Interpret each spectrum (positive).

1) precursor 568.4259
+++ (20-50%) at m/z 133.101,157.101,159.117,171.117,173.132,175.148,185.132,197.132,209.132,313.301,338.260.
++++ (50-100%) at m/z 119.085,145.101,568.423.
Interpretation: Low-mass fragments fit 173.132 C13H17+, 171.117 C13H15+, 159.117 C12H15+, 157.101 C12H13+, 145.101 C11H13+, 133.101 C10H13+, 119.085 C9H11+. Ranked ion formulas (unconfirmed): C36H59NO2P+ 0.21. RT = 11.3 min

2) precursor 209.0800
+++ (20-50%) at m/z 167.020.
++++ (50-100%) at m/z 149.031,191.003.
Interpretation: Tentative composition C11H13O4+. This scan alone may not settle the call. Some main peaks are unassigned, so the spectrum may be mixed. RT = 9.4 min

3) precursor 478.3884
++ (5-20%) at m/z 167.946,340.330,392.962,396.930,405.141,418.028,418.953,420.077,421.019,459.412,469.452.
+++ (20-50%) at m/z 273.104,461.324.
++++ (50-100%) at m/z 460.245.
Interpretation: Tentative composition C29H52NO4+. This scan alone may not settle the call. Some main peaks are unassigned, so the spectrum may be mixed. RT = 11.3 min

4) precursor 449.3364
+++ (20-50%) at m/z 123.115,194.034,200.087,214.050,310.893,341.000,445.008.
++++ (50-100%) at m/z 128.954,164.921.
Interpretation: Tentative composition C26H45N2O4+. This scan alone may not settle the call. RT = 11.0 min

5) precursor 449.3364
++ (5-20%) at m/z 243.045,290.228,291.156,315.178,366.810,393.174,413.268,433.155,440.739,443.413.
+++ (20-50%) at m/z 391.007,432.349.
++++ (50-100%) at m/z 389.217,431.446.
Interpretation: Tentative composition C26H45N2O4+. This scan alone may not settle the call. Some main peaks are unassigned, so the spectrum may be mixed. RT = 11.0 min

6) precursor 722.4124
+ (0-5%) at m/z 191.143 [C13H19O+],214.128.
++ (5-20%) at m/z 533.281.
+++ (20-50%) at m/z 213.125 [C13H18NaO+].
++++ (50-100%) at m/z 532.278,722.413 [precursor].
Interpretation: [M+Na]+ of C42H57N3O6; best candidate, uncertain: Antioxidant TH-1790, Cc1cc(C(C)(C)C)c(O)c(C)c1Cn1c(=O)n(Cc2c(C)cc(C(C)(C)C)c(O)c2C)c(=O)n(Cc2c(C)cc(C(C)(C)C)c(O)c2C)c1=O. Likely class: Benzene and substituted derivatives. Confidence 0.56. RT = 10.4 min.
Structure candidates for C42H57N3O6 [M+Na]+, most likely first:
  Antioxidant TH-1790, Cc1cc(C(C)(C)C)c(O)c(C)c1Cn1c(=O)n(Cc2c(C)cc(C(C)(C)C)c(O)c2C)c(=O)n(Cc2c(C)cc(C(C)(C)C)c(O)c2C)c1=O (56%)
  CCc1cc(Cn2c(=O)n(Cc3cc(CC)c(O)c(C(C)(C)C)c3)c(=O)n(Cc3cc(CC)c(O)c(C(C)(C)C)c3)c2=O)cc(C(C)(C)C)c1O (4%)
  CC(C)c1cc(Cn2c(=O)n(Cc3cc(C(C)C)c(O)c(C(C)C)c3)c(=O)n(Cc3cc(C(C)C)c(O)c(C(C)C)c3)c2=O)cc(C(C)C)c1O (4%)
  not listed (36%)

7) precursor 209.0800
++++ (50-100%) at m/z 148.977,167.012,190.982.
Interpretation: Tentative composition C11H13O4+. Some main peaks are unassigned, so the spectrum may be mixed. RT = 10.8 min

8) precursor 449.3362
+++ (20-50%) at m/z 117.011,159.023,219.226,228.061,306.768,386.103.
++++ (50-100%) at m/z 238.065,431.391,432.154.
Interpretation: Tentative composition C26H45N2O4+. This scan alone may not settle the call. RT = 10.7 min

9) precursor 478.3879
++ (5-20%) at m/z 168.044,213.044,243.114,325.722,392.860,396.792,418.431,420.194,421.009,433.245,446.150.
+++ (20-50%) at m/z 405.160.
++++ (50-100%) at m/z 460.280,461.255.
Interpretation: Tentative composition C29H52NO4+. This scan alone may not settle the call. Some main peaks are unassigned, so the spectrum may be mixed. RT = 11.5 min

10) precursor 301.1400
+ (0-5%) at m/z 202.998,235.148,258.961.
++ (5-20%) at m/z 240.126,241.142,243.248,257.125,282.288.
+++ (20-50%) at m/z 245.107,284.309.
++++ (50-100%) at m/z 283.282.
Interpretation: The ion is C16H22NaO4+. Another ion of the same compound would help confirm this. RT = 9.3 min

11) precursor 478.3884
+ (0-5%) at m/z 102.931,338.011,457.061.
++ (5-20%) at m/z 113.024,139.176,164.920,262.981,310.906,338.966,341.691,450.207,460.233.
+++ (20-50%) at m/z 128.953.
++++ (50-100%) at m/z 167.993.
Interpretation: Tentative composition C29H52NO4+. This scan alone may not settle the call. Some main peaks are unassigned, so the spectrum may be mixed. RT = 11.2 min

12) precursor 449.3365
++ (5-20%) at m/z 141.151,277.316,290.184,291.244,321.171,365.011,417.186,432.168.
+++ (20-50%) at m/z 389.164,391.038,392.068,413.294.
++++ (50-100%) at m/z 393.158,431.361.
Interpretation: Tentative composition C26H45N2O4+. This scan alone may not settle the call. Some main peaks are unassigned, so the spectrum may be mixed. RT = 11.6 min

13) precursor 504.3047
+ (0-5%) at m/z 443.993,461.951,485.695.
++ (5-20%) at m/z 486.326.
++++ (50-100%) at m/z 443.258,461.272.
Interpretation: Tentative composition C23H48NNaO7P+. Some main peaks are unassigned, so the spectrum may be mixed. RT = 9.3 min

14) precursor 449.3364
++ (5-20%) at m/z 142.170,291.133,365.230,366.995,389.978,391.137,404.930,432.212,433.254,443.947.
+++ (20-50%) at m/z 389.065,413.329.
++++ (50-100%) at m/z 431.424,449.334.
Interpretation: Tentative composition C26H45N2O4+. This scan alone may not settle the call. Some main peaks are unassigned, so the spectrum may be mixed. RT = 11.2 min

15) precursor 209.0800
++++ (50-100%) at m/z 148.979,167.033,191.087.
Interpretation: Tentative composition C11H13O4+. Some main peaks are unassigned, so the spectrum may be mixed. RT = 11.6 min

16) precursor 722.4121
+ (0-5%) at m/z 191.143,247.206,291.231.
++ (5-20%) at m/z 213.125 [C13H18NaO+].
+++ (20-50%) at m/z 532.278.
++++ (50-100%) at m/z 722.412 [precursor].
Interpretation: [M+Na]+ of C42H57N3O6; best candidate, uncertain: Antioxidant TH-1790, Cc1cc(C(C)(C)C)c(O)c(C)c1Cn1c(=O)n(Cc2c(C)cc(C(C)(C)C)c(O)c2C)c(=O)n(Cc2c(C)cc(C(C)(C)C)c(O)c2C)c1=O. Confidence 0.57. RT = 10.6 min.
Structure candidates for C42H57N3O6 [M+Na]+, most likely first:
  Antioxidant TH-1790, Cc1cc(C(C)(C)C)c(O)c(C)c1Cn1c(=O)n(Cc2c(C)cc(C(C)(C)C)c(O)c2C)c(=O)n(Cc2c(C)cc(C(C)(C)C)c(O)c2C)c1=O (57%)
  CCc1cc(Cn2c(=O)n(Cc3cc(CC)c(O)c(C(C)(C)C)c3)c(=O)n(Cc3cc(CC)c(O)c(C(C)(C)C)c3)c2=O)cc(C(C)(C)C)c1O (4%)
  CC(C)c1cc(Cn2c(=O)n(Cc3cc(C(C)C)c(O)c(C(C)C)c3)c(=O)n(Cc3cc(C(C)C)c(O)c(C(C)C)c3)c2=O)cc(C(C)C)c1O (4%)
  not listed (35%)

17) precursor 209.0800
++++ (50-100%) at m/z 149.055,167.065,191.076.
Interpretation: Ion C11H13O4+, likely [M+H]+ of C11H12O4; structure open. Some main peaks are unassigned, so the spectrum may be mixed. RT = 9.0 min

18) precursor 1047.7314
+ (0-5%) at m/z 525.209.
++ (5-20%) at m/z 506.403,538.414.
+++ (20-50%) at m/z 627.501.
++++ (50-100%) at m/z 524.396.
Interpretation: Tentative composition C52H109N2O14P2+. Another ion of the same compound would help confirm this. Some main peaks are unassigned, so the spectrum may be mixed. RT = 9.0 min

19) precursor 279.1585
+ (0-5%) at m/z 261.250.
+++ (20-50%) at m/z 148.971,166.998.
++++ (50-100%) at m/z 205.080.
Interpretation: The ion is C16H23O4+. This scan alone may not settle the call. Some main peaks are unassigned, so the spectrum may be mixed. RT = 11.6 min

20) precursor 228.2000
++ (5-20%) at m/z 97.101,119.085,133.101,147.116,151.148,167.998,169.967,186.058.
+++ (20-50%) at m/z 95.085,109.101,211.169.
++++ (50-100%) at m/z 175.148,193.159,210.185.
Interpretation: Unknown. RT = 10.3 min

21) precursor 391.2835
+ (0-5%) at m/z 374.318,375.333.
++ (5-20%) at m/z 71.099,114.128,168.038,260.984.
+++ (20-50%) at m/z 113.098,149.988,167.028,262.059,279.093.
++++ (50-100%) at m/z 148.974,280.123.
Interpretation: Tentative composition C24H39O4+. This scan alone may not settle the call. Some main peaks are unassigned, so the spectrum may be mixed. RT = 11.2 min

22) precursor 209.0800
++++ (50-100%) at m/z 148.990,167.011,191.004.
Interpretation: The ion is C11H13O4+. This scan alone may not settle the call. Some main peaks are unassigned, so the spectrum may be mixed. RT = 11.2 min

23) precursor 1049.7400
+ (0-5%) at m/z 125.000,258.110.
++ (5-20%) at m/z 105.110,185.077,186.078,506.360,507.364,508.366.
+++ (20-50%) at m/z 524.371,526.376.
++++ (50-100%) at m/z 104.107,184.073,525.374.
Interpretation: Tentative composition C52H109N2O14P2+. The selected precursor is its M+2 isotope peak. RT = 9.1 min

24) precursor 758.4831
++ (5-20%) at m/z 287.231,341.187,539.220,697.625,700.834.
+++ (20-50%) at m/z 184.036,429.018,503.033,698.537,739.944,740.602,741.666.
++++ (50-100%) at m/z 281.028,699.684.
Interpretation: Tentative composition C44H64N5O6+. Another ion of the same compound would help confirm this. RT = 10.4 min

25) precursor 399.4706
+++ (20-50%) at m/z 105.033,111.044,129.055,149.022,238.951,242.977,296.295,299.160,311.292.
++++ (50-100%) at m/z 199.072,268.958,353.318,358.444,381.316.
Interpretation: Low-mass fragments fit 129.055 C6H9O3+, 111.044 C6H7O2+. RT = 10.5 min

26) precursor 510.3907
+ (0-5%) at m/z 125.000 [C2H6O4P+].
+++ (20-50%) at m/z 184.073 [C5H15NO4P+].
++++ (50-100%) at m/z 104.107 [C5H14NO+],510.391 [precursor].
Interpretation: Probably LPC O-18:0, C26H56NO6P, as [M+H]+. Confidence 0.75. RT = 9.9 min

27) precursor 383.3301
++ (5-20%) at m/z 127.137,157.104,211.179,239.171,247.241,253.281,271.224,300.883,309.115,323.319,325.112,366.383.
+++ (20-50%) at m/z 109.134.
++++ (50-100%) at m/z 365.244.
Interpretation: Tentative composition C27H43O+. This scan alone may not settle the call. RT = 11.1 min

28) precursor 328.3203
+ (0-5%) at m/z 105.033,111.117,216.074,249.147.
++ (5-20%) at m/z 95.085 [C7H11+],97.101 [C7H13+],109.101 [C8H13+],123.117 [C9H15+],137.023,215.070,267.268 [C18H35O+].
+++ (20-50%) at m/z 310.310 [C20H40NO+].
++++ (50-100%) at m/z 311.294 [C20H39O2+],328.321 [precursor].
Interpretation: Tentatively NAE 18:0, CCCCCCCCCCCCCCCCCC(=O)NCCO or a related isomer (C20H41NO2, [M+H]+). Likely class: Organonitrogen compounds. Confidence 0.70. RT = 11.0 min.
Structure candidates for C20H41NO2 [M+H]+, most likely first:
  NAE 18:0, CCCCCCCCCCCCCCCCCC(=O)NCCO (70%)
  not listed (30%)

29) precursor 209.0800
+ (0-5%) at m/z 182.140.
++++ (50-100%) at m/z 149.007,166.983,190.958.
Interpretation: The ion is C11H13O4+. This scan alone may not settle the call. Some main peaks are unassigned, so the spectrum may be mixed. RT = 10.2 min

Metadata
Instrument: LTQ Velos ETD
Study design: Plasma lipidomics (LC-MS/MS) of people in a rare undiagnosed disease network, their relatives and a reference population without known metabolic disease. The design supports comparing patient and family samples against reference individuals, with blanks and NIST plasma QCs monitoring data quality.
Method: LC-MS/MS lipidomics positive mode
Run type: pooled QC
Title: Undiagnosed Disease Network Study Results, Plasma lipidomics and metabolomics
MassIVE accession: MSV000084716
